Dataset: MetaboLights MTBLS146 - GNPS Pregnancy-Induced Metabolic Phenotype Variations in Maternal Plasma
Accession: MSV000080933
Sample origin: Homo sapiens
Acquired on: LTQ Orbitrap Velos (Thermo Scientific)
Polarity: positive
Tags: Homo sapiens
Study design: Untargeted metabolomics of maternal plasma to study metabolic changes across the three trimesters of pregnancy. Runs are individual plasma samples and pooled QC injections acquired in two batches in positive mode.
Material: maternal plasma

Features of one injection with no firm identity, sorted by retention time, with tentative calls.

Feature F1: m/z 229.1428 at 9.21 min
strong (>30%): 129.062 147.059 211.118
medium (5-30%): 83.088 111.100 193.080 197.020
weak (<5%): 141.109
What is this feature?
Composition C12H21O4+; not identified further. This scan alone may not settle the call. Much of the strong signal is not assigned to this ion.

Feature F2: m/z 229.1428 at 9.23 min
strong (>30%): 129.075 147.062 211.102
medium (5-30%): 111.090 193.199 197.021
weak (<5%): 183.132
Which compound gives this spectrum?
Composition C12H21O4+; not identified further. This scan alone may not settle the call. Much of the strong signal is not assigned to this ion.

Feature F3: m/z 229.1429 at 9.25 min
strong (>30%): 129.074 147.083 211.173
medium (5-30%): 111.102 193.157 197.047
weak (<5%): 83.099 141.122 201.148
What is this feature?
Ion formula probably C12H21O4+. This scan alone may not settle the call. Much of the strong signal is not assigned to this ion.

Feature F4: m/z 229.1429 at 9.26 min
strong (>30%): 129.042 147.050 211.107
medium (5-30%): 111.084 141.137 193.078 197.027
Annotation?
Ion formula probably C12H21O4+. This scan alone may not settle the call. Much of the strong signal is not assigned to this ion.

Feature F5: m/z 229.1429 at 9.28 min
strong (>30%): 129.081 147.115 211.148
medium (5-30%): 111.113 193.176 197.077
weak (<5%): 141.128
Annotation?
Composition C12H21O4+; not identified further. This scan alone may not settle the call. Much of the strong signal is not assigned to this ion.

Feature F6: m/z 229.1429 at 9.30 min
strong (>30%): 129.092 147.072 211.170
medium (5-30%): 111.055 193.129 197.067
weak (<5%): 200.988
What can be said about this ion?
Ion formula probably C12H21O4+. This scan alone may not settle the call. Much of the strong signal is not assigned to this ion.

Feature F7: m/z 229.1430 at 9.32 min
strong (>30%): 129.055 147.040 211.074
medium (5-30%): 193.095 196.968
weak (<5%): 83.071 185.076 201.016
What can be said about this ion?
Ion formula probably C12H21O4+. This scan alone may not settle the call. Much of the strong signal is not assigned to this ion.

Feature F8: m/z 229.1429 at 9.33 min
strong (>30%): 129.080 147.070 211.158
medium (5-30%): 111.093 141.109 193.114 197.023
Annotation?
Ion formula probably C12H21O4+. This scan alone may not settle the call. Much of the strong signal is not assigned to this ion.

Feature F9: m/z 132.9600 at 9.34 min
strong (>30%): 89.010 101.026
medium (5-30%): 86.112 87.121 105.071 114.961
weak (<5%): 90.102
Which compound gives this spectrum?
Reads as inorganic or metal-containing ion. This scan alone may not settle the call.

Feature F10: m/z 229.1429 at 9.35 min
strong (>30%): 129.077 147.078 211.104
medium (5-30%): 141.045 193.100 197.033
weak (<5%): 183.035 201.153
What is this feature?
Ion formula probably C12H21O4+. This scan alone may not settle the call. Much of the strong signal is not assigned to this ion.

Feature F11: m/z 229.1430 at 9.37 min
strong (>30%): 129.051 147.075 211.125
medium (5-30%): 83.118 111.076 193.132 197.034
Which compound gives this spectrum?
Ion formula probably C12H21O4+. This scan alone may not settle the call. Much of the strong signal is not assigned to this ion.

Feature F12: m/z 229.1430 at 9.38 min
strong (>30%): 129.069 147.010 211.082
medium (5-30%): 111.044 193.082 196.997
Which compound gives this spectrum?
Ion formula probably C12H21O4+. This scan alone may not settle the call. Much of the strong signal is not assigned to this ion.

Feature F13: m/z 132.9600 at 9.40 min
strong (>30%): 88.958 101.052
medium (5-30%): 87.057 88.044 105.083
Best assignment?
Reads as inorganic or metal-containing ion. This scan alone may not settle the call.

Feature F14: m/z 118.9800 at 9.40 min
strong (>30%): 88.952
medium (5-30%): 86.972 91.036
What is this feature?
Reads as inorganic or metal-containing ion. This scan alone may not settle the call.

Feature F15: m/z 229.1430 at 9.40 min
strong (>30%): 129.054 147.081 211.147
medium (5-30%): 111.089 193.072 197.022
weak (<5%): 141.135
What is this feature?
Ion formula probably C12H21O4+. This scan alone may not settle the call. Much of the strong signal is not assigned to this ion.

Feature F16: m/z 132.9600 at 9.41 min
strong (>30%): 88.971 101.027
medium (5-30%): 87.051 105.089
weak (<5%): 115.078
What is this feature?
Reads as inorganic or metal-containing ion. This scan alone may not settle the call.

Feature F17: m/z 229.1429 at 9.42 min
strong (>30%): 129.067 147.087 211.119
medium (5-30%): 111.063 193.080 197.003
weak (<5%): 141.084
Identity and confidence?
Ion formula probably C12H21O4+. This scan alone may not settle the call. Much of the strong signal is not assigned to this ion.

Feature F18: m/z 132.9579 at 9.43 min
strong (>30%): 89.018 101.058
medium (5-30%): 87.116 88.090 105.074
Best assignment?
Reads as inorganic or metal-containing ion. This scan alone may not settle the call.

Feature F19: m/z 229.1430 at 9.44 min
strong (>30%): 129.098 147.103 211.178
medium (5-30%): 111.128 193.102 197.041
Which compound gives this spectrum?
Ion formula probably C12H21O4+. This scan alone may not settle the call. Much of the strong signal is not assigned to this ion.

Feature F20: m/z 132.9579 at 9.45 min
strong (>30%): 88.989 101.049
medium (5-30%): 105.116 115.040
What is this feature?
Reads as inorganic or metal-containing ion. This scan alone may not settle the call.

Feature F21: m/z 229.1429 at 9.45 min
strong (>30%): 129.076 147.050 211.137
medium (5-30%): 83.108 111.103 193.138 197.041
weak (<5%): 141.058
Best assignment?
Ion formula probably C12H21O4+. Much of the strong signal is not assigned to this ion.

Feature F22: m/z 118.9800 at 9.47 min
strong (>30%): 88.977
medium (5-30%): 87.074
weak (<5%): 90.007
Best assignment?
Reads as inorganic or metal-containing ion. This scan alone may not settle the call.

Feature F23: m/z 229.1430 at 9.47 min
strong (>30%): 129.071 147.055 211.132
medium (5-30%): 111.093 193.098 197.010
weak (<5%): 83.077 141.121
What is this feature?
Ion formula probably C12H21O4+. This scan alone may not settle the call.
Peak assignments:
- 211.132: C12H19O3+
- 129.071: C10H9+

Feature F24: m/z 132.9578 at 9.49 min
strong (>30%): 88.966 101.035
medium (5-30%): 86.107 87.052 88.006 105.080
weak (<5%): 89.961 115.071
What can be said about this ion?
Reads as inorganic or metal-containing ion. This scan alone may not settle the call.

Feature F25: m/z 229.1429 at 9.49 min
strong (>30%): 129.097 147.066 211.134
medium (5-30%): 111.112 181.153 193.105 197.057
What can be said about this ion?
Ion formula probably C12H21O4+. This scan alone may not settle the call.
Peak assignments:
- 211.134: C12H19O3+
- 147.066: C6H11O4+
